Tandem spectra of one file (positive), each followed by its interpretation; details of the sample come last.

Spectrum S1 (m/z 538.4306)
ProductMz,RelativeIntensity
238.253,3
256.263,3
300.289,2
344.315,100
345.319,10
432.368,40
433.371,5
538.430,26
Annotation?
Likely formula C28H59NO8 ([M+H]+, ion C28H60NO8+). Estimated probability 0.79. Observed at 13.1 min.
Ranked candidates for C28H59NO8 [M+H]+: CCCCCCCCCCCCN(CCOCCOCCOCCO)CCOCCOCCOCCO: 0.17 | CCCCCCCCCCCCN(CCOCCOCCO)CCOCCOCCOCCOCCO (in silico): 0.15 | not listed: 0.68
Peak formulas, by exact mass: 344.315: C20H42NO3+ | 432.368: C24H50NO5+ | 538.430: C28H60NO8+ (precursor)

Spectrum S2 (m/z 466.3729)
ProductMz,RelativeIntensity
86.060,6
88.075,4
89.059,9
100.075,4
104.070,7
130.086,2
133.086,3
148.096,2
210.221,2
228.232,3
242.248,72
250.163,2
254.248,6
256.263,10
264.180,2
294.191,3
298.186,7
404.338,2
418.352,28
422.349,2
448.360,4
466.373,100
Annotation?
Best ion formula, uncertain: C24H52NO7+. The call may need more than this one scan. Estimated probability 0.69. Observed at 13.1 min.
Peak formulas, by exact mass: 228.232: C14H30NO+ | 242.248: C15H32NO+ | 254.248: C16H32NO+ | 256.263: C16H34NO+ | 294.191: C13H28NO6+ | 298.186: C12H28NO7+ | 418.352: C23H48NO5+ (loss of CH4O2) | 466.373: C24H52NO7+ (precursor)

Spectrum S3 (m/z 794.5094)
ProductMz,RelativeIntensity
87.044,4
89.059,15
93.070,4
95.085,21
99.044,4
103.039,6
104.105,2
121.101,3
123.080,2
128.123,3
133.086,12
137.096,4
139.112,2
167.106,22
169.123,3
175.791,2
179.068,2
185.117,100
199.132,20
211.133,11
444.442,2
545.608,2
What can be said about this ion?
Best ion formula, uncertain: C36H76NO17+. The call may need more than this one scan. Estimated probability 0.56. Observed at 13.1 min.
Ranked candidates for C36H72O17 [M+NH4]+: CCCCCC(=O)OCCOCCOCCOCCOCCOCCOCCOCCOCCOCCOCCOCCOCCOCCOCCO (in silico): 0.08 | CCC(C)(C)C(=O)OCCOCCOCCOCCOCCOCCOCCOCCOCCOCCOCCOCCOCCOCCOCCO: 0.04 | not listed: 0.88
Peak formulas, by exact mass: 87.044: C4H7O2+ | 89.059: C4H9O2+ | 95.085: C7H11+ | 103.039: C4H7O3+ | 133.086: C6H13O3+ | 137.096: C9H13O+ | 167.106: C10H15O2+ | 185.117: C10H17O3+ | 199.132: C11H19O3+ | 211.133: C12H19O3+

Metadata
Source given for the study: environmental samples
Instrument: Q Exactive
Preparation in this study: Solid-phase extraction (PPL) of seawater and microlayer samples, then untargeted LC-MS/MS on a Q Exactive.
Extract: solid-phase extraction (PPL)
Material: sea surface microlayer
Setting: seaspray mesocosm
Title: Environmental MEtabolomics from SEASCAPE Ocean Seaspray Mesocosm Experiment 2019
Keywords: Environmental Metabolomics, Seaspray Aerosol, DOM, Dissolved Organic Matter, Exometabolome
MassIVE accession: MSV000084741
